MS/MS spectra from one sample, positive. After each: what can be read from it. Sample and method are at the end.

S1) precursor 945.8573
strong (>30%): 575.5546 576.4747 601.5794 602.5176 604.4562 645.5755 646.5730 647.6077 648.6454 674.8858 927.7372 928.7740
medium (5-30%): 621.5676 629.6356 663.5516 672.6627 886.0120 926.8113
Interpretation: Tentative composition C59H113N2O6+. Another ion of the same compound would help confirm this. tR 28.5 min.

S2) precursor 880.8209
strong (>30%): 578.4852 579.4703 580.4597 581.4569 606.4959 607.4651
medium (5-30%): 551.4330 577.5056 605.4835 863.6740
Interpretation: Tentative composition C55H108NO6+. What was isolated is the M+2 isotope of that ion. tR 28.7 min.

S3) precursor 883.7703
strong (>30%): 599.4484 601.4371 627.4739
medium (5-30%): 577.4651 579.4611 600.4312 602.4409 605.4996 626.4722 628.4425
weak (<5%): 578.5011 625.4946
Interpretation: The ion is C55H104NaO6+. This scan alone may not settle the call. Some main peaks are unassigned, so the spectrum may be mixed. tR 28.7 min.

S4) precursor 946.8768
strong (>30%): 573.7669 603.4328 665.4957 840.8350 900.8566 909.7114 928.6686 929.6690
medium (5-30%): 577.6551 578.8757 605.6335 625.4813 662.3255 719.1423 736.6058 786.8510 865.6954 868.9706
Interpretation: Tentative composition C60H116NO6+. Some main peaks are unassigned, so the spectrum may be mixed. tR 28.1 min.

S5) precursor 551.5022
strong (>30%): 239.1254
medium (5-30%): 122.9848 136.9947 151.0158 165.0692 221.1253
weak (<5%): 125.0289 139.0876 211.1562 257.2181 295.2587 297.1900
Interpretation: The ion is C35H67O4+. This scan alone may not settle the call. tR 28.1 min.

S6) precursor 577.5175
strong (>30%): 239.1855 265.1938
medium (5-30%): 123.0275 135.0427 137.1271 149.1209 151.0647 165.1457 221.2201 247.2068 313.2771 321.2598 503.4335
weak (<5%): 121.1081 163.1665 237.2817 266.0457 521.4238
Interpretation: Tentative composition C37H69O4+. This scan alone may not settle the call. tR 28.2 min.

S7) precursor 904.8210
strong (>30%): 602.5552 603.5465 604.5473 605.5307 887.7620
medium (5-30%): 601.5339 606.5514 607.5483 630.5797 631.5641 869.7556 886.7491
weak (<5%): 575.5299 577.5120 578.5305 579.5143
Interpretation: The ion is C57H108NO6+. What was isolated is the M+2 isotope of that ion. tR 28.2 min.

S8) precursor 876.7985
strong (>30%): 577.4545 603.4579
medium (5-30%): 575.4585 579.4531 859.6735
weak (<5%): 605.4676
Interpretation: The ion is C55H106NO6+. This scan alone may not settle the call. Some main peaks are unassigned, so the spectrum may be mixed. tR 28.3 min.

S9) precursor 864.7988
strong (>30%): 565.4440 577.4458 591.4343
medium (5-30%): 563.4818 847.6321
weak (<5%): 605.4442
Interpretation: Tentative composition C54H106NO6+. Some main peaks are unassigned, so the spectrum may be mixed. tR 28.2 min.

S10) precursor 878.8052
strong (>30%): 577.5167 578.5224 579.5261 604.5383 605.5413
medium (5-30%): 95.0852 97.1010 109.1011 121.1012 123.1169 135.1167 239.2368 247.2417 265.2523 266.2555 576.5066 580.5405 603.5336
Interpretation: Tentative composition C55H106NO6+. What was isolated is the M+2 isotope of that ion. tR 28.1 min.

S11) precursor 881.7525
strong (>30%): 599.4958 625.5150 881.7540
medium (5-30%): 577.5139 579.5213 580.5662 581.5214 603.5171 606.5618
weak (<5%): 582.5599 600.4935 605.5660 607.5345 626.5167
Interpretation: Tentative composition C55H102NaO6+. Another ion of the same compound would help confirm this. tR 28.1 min.

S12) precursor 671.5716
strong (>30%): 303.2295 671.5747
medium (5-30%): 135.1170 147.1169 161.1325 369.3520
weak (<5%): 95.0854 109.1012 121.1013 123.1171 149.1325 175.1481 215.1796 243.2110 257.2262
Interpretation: Tentatively the lipid CE 18:2 (C45H76O2, [M+Na]+). tR 28.3 min.
Fragment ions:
m/z 671.5747 precursor
m/z 369.3520 C27H45+
m/z 303.2295 C18H32NaO2+
m/z 161.1325 C12H17+
m/z 149.1325 C11H17+
m/z 147.1169 C11H15+
m/z 135.1170 C10H15+

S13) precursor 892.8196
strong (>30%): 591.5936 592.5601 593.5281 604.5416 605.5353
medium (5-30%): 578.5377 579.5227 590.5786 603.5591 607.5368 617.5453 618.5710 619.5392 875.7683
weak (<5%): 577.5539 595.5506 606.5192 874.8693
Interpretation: Tentative composition C56H108NO6+. What was isolated is the M+2 isotope of that ion. tR 28.3 min.

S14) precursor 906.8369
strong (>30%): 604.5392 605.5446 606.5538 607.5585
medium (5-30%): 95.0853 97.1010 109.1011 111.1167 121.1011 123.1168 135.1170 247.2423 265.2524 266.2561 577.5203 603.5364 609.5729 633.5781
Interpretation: Tentative composition C57H110NO6+. What was isolated is the M+2 isotope of that ion. tR 28.7 min.

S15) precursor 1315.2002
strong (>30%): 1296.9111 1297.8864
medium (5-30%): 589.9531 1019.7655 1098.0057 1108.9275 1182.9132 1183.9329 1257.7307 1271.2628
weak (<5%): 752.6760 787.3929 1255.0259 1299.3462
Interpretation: The ion is C90H156NO4+. Another ion of the same compound would help confirm this. Some main peaks are unassigned, so the spectrum may be mixed. tR 28.3 min.

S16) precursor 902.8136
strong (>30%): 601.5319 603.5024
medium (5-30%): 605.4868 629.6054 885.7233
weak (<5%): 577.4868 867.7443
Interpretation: Tentative composition C57H108NO6+. tR 28.1 min.

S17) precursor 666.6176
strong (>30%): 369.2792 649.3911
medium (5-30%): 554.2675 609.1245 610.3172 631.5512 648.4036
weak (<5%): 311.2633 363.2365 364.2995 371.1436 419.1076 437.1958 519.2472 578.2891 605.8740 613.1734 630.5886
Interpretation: Tentative composition C45H80NO2+. This scan alone may not settle the call. Some main peaks are unassigned, so the spectrum may be mixed. tR 28.9 min.

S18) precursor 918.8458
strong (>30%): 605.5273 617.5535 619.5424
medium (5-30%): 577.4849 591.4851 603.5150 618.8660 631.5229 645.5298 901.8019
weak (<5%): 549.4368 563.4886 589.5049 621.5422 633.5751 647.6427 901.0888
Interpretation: The ion is C58H112NO6+. Some main peaks are unassigned, so the spectrum may be mixed. tR 28.8 min.

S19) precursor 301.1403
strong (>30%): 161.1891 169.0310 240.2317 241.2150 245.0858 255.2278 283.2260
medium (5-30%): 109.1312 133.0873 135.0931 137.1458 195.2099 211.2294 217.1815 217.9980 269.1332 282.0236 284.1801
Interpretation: Tentative composition C16H22NaO4+. This scan alone may not settle the call. Some main peaks are unassigned, so the spectrum may be mixed. tR 28.8 min.

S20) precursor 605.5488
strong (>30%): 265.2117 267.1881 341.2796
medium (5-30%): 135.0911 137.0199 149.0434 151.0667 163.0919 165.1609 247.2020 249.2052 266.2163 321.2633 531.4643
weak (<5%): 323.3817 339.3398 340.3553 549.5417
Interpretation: Tentative composition C39H73O4+. Some main peaks are unassigned, so the spectrum may be mixed. tR 28.7 min.

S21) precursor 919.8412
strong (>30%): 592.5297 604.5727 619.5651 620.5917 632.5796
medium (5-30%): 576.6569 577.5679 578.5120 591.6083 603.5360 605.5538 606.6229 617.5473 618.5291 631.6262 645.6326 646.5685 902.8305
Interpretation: Tentative composition C57H111N2O6+. Another ion of the same compound would help confirm this. tR 28.7 min.
Fragment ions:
m/z 632.5796 C37H78NO6+
m/z 619.5651 C40H75O4+
m/z 617.5473 C35H73N2O6+
m/z 603.5360 C39H71O4+
m/z 592.5297 C37H70NO4+
m/z 591.6083 C40H79O2+
m/z 578.5120 C36H68NO4+
m/z 577.5679 C37H73N2O2+

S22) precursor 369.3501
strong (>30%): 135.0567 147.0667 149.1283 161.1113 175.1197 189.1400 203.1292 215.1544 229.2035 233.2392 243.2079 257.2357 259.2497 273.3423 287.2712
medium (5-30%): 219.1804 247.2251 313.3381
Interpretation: Tentative composition C27H45+. This scan alone may not settle the call. Some main peaks are unassigned, so the spectrum may be mixed. tR 28.3 min.

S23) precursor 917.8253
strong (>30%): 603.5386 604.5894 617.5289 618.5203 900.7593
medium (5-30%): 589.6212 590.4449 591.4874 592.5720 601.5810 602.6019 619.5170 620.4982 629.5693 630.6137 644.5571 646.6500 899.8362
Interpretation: Tentative composition C57H109N2O6+. Another ion of the same compound would help confirm this. tR 28.2 min.

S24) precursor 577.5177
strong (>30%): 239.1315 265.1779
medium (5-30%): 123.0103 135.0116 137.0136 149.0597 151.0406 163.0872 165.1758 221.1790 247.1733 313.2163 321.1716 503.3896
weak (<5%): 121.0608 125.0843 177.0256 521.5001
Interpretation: The ion is C37H69O4+. This scan alone may not settle the call. tR 28.6 min.

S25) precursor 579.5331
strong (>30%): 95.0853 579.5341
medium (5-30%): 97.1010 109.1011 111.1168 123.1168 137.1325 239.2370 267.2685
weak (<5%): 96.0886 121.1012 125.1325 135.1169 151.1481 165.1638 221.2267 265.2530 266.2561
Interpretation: Tentative composition C37H71O4+. tR 28.6 min.
Fragment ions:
m/z 579.5341 precursor
m/z 267.2685 C18H35O+
m/z 265.2530 C18H33O+
m/z 239.2370 C16H31O+
m/z 221.2267 C16H29+
m/z 165.1638 C12H21+
m/z 151.1481 C11H19+
m/z 137.1325 C10H17+
m/z 135.1169 C10H15+
m/z 125.1325 C9H17+
m/z 123.1168 C9H15+
m/z 121.1012 C9H13+
m/z 111.1168 C8H15+
m/z 109.1011 C8H13+
m/z 97.1010 C7H13+
m/z 95.0853 C7H11+

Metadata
Source: Homo sapiens
Acquired on: LTQ Velos ETD
Run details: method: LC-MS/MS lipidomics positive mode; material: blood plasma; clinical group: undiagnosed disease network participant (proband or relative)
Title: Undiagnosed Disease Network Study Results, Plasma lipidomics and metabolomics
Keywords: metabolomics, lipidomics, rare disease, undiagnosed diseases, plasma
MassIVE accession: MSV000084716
